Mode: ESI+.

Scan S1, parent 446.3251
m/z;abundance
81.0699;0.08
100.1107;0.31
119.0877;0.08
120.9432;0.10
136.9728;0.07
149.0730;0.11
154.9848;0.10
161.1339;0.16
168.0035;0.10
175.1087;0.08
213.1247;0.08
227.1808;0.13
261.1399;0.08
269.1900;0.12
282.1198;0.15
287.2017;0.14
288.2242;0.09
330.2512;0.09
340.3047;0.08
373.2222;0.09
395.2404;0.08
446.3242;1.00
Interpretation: Ion formula probably C27H44NO4+. Observed at 241 s.

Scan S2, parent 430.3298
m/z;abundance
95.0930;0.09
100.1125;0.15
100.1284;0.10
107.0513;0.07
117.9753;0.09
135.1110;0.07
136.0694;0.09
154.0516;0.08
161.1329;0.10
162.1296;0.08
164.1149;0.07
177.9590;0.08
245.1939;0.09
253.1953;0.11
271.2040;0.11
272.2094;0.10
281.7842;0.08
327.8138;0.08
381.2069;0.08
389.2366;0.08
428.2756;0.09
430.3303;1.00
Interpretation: Ion formula probably C27H44NO3+. A better scan would help confirm this. Observed at 267 s.

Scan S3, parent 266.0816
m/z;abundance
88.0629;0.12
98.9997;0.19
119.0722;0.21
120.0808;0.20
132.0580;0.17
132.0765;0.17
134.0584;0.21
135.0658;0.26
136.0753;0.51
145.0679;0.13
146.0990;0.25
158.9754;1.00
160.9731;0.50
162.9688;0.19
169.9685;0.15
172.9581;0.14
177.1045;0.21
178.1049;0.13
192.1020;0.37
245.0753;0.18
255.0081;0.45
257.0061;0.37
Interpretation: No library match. No confident formula. Observed at 273 s.

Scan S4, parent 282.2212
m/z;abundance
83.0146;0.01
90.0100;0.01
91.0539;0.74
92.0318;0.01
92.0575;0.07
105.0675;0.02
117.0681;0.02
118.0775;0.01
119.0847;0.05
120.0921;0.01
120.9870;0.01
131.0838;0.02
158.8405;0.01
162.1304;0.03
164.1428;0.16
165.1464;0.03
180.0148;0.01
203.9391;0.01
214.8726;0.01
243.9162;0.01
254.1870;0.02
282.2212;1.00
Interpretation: [M+H]+ of C20H27N; best candidate, uncertain: Alverine, CCN(CCCc1ccccc1)CCCc1ccccc1. A better scan would help confirm this. Observed at 289 s.
Ranked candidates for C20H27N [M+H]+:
  Alverine, CCN(CCCc1ccccc1)CCCc1ccccc1 (0.54)
  5-phenyl-N-(3-phenylpropyl)pentan-1-amine, c1ccc(CCCCCNCCCc2ccccc2)cc1 (0.06)
  N-benzyl-7-phenylheptan-1-amine, c1ccc(CCCCCCCNCc2ccccc2)cc1 (0.04)
  none of these (0.36)
Peak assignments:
  91.0539 = C7H7+
  119.0847 = C9H11+
  164.1428 = C11H18N+
  282.2212 = C20H28N+ precursor

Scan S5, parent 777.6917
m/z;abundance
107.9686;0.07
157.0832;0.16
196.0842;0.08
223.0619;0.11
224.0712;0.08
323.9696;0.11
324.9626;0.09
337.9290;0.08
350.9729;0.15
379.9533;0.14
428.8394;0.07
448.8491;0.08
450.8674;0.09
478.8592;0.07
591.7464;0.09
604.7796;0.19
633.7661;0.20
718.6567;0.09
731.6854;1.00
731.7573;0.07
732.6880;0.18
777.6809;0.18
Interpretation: The ion is C47H94NaO6+. A better scan would help confirm this. Observed at 290 s.
Peak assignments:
  157.0832 = C6H14NaO3+
  731.6854 = C46H92NaO4+

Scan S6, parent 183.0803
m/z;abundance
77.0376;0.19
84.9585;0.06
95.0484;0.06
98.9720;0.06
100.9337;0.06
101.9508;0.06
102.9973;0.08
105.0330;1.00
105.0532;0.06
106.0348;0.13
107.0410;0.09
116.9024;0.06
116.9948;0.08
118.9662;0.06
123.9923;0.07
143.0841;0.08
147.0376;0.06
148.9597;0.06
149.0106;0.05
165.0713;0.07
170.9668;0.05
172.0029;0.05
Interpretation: [M+H]+ of C13H10O; best candidate, uncertain: Benzophenone, O=C(c1ccccc1)c1ccccc1. A better scan would help confirm this. Observed at 339 s.
Ranked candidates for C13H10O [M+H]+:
  Benzophenone, O=C(c1ccccc1)c1ccccc1 (0.54)
  none of these (0.46)
Peak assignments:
  77.0376 = C6H5+
  95.0484 = C6H7O+
  105.0330 = C7H5O+

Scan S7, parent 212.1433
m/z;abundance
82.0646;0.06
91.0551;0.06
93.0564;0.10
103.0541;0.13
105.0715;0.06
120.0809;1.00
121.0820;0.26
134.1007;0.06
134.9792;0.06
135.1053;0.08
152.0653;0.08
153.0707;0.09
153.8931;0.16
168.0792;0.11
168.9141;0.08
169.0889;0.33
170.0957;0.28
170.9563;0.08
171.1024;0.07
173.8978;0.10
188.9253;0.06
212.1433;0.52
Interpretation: C15H18N+; most likely C15H17N as [M+H]+. No structure assigned. Observed at 424 s.
Peak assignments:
  82.0646 = C5H8N+
  91.0551 = C7H7+
  103.0541 = C8H7+
  120.0809 = C8H10N+
  169.0889 = C12H11N+•
  170.0957 = C12H12N+
  212.1433 = C15H18N+ precursor

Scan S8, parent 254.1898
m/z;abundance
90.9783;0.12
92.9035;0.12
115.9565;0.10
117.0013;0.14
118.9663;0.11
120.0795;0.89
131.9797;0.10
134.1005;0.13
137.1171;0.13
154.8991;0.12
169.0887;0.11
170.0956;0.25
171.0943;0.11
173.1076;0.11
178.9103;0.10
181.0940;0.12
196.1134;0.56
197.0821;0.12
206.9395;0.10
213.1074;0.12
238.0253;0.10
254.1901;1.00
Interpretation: Ion formula probably C18H24N+. Observed at 477 s.

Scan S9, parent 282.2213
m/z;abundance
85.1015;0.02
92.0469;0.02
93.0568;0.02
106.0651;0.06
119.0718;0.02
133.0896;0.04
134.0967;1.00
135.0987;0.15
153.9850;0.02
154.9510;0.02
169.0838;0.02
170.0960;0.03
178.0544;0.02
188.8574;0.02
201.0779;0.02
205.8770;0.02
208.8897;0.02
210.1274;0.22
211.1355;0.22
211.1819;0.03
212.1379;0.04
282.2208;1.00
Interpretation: [M+H]+ of C20H27N; best candidate, uncertain: N-phenyl-4-(2,4,4-trimethylpentan-2-yl)aniline, CC(C)(C)CC(C)(C)c1ccc(Nc2ccccc2)cc1. Likely class: Benzene and substituted derivatives. Observed at 504 s.
Ranked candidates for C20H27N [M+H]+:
  N-phenyl-4-(2,4,4-trimethylpentan-2-yl)aniline, CC(C)(C)CC(C)(C)c1ccc(Nc2ccccc2)cc1 (0.55)
  DBDPA, CC(C)(C)c1ccc(Nc2ccc(C(C)(C)C)cc2)cc1 (0.10)
  4-(2-methylheptan-2-yl)-N-phenylaniline, CCCCCC(C)(C)c1ccc(Nc2ccccc2)cc1 (0.06)
  none of these (0.29)
Peak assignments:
  106.0651 = C7H8N+
  134.0967 = C9H12N+
  210.1274 = C15H16N+
  211.1355 = C15H17N+•
  282.2208 = C20H28N+ precursor

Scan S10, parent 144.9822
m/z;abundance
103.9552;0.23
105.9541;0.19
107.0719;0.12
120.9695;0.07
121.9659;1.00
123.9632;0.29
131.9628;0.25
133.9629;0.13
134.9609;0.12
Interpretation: Likely inorganic or metal-containing ion. Observed at 515 s.

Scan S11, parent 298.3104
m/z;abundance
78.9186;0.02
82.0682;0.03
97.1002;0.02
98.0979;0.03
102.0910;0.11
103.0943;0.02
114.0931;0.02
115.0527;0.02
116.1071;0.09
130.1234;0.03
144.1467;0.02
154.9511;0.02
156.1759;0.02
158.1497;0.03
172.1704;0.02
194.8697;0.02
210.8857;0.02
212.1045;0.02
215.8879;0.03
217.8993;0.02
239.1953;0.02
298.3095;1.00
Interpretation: The ion is C19H40NO+. Observed at 538 s.

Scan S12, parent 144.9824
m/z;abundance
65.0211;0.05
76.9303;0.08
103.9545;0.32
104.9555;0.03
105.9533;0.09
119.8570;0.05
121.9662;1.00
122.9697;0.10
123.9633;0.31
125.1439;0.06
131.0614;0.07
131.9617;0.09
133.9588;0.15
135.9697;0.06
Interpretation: Likely inorganic or metal-containing ion. Observed at 546 s.

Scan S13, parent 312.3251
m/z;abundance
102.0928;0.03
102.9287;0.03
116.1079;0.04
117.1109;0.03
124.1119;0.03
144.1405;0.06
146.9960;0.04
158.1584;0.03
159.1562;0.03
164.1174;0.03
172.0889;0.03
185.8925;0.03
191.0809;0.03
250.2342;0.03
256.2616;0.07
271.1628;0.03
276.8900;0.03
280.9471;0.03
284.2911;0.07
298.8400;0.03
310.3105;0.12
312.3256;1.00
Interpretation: Ion formula probably C20H42NO+. Observed at 549 s.

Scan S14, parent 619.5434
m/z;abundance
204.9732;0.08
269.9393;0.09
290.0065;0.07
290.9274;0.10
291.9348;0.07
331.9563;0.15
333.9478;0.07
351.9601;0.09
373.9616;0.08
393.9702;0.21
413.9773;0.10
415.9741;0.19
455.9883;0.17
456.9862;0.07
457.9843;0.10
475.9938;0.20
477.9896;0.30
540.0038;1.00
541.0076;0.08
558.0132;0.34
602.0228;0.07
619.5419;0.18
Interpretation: Likely inorganic or metal-containing ion. Observed at 552 s.

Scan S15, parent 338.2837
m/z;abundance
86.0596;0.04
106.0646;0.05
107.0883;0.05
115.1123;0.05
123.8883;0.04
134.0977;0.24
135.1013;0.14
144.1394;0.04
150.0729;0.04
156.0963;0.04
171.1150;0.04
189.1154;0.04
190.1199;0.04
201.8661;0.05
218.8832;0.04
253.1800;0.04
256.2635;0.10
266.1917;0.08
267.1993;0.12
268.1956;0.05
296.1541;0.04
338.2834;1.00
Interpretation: Ion formula probably C24H36N+. Observed at 554 s.

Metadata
MS platform: maXis
Study design: A mixture of 137 standards at equimolar concentration was serially diluted 1:10 from 10 uM to 100 pM to build a calibration curve. Each sample was injected three times in positive mode, with blanks and solvent washes between runs.
Run details: dose: 100nM; material: 137 standards mixture; run type: standard; method: maXis, positive mode
Data set: 137 Standards maXis No Background Positive
Repository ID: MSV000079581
